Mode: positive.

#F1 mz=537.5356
282.279 [100] C18H36NO+
299.307 [38] C18H39N2O+
537.532 [27] C34H69N2O2+ precursor
283.283 [27]
281.294 [23] C18H37N2+
300.306 [9]
310.312 [4] C20H40NO+
254.240 [3]
99.085 [3]
492.008 [3]
535.375 [3]
363.142 [3]
221.088 [2]
535.275 [2]
157.076 [2]
200.962 [2]
519.518 [2]
115.064 [2]
208.954 [2]
267.128 [2]
311.147 [2]
323.125 [2]
327.330 [2]
534.270 [2]
194.120 [2]
409.234 [2]
423.204 [2]
237.095 [2]
482.245 [2]
297.790 [2]
481.243 [2]
313.876 [1]
476.470 [1]
478.524 [1]
249.112 [1]
80.947 [1]
Interpretation: [M+H]+ of C34H68N2O2; a weak lead is N-[2-(hexadecanoylamino)ethyl]hexadecanamide, CCCCCCCCCCCCCCCC(=O)NCCNC(=O)CCCCCCCCCCCCCCC or something close to it. Class: Fatty Acyls. This scan alone may not settle the call. (p = 0.63). RT = 7.5 min.
Candidates for C34H68N2O2 [M+H]+, with the chance of each: N-[2-(hexadecanoylamino)ethyl]hexadecanamide, CCCCCCCCCCCCCCCC(=O)NCCNC(=O)CCCCCCCCCCCCCCC (63%) | something else (37%)

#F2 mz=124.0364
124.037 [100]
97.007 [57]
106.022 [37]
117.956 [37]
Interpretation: Tentative composition C4H7NNaO2+. This scan alone may not settle the call. RT = 7.6 min

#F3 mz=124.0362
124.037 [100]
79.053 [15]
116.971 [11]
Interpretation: Tentative composition C4H7NNaO2+. This scan alone may not settle the call. RT = 7.7 min

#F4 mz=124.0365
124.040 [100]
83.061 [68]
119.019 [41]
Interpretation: Tentative composition C4H7NNaO2+. This scan alone may not settle the call. RT = 7.7 min

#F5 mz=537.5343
282.279 [100] C18H36NO+
299.305 [46] C18H39N2O+
537.535 [29] C34H69N2O2+ precursor
281.293 [18]
283.283 [12]
101.078 [4]
163.012 [4]
293.155 [4]
95.091 [4]
251.055 [4]
311.921 [4]
296.122 [3]
161.135 [3]
321.169 [3]
115.965 [3]
281.221 [3]
281.253 [3]
285.007 [3]
535.251 [3]
336.715 [3]
483.259 [3]
181.167 [2]
244.083 [2]
446.288 [2]
299.270 [2]
179.098 [2]
461.266 [2]
300.806 [2]
364.179 [2]
441.229 [2]
535.135 [2]
406.307 [2]
169.082 [2]
327.335 [2]
499.423 [2]
298.216 [2]
Interpretation: [M+H]+ of C34H68N2O2; a weak lead is N-[2-(hexadecanoylamino)ethyl]hexadecanamide, CCCCCCCCCCCCCCCC(=O)NCCNC(=O)CCCCCCCCCCCCCCC or something close to it. Class: Fatty Acyls. This scan alone may not settle the call. (p = 0.63). RT = 7.6 min.
Candidates for C34H68N2O2 [M+H]+, with the chance of each: N-[2-(hexadecanoylamino)ethyl]hexadecanamide, CCCCCCCCCCCCCCCC(=O)NCCNC(=O)CCCCCCCCCCCCCCC (63%) | something else (37%)

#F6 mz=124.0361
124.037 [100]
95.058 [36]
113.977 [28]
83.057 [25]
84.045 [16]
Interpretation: Tentative composition C4H7NNaO2+. This scan alone may not settle the call. RT = 7.6 min

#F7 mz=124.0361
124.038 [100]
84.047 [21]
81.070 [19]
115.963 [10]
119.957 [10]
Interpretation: Tentative composition C4H7NNaO2+. This scan alone may not settle the call. RT = 7.7 min

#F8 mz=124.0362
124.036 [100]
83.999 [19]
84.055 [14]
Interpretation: Tentative composition C4H7NNaO2+. This scan alone may not settle the call. RT = 7.7 min
